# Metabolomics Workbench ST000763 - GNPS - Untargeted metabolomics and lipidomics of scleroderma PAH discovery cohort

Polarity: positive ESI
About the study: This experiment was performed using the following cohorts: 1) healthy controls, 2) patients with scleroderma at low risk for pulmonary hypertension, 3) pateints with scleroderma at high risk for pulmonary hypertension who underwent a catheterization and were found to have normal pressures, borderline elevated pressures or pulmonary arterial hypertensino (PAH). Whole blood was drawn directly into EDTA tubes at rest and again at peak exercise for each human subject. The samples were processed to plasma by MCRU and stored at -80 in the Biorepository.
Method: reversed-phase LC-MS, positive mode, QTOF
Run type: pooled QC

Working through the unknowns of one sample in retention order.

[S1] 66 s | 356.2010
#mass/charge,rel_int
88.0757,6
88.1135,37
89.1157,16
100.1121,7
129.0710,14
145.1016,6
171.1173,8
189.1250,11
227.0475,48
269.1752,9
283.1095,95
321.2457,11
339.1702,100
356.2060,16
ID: Fragments with one fitting formula: 171.1173 C13H15+, 145.1016 C11H13+, 100.1121 C6H14N+, 88.0757 C4H10NO+.

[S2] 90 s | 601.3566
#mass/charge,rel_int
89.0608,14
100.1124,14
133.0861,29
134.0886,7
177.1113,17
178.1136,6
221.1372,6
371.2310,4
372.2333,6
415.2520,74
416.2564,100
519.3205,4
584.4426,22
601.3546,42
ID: Fragments with one fitting formula: 133.0861 C6H13O3+, 100.1124 C6H14N+. Possible markers: 133.0861 (polyethylene glycol unit).

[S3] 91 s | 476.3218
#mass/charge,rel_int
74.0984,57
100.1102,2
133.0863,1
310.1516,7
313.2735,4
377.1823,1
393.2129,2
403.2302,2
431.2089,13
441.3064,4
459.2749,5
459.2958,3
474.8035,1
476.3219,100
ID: Tentative composition C24H46NO8+. This spectrum alone may not be enough to confirm it.
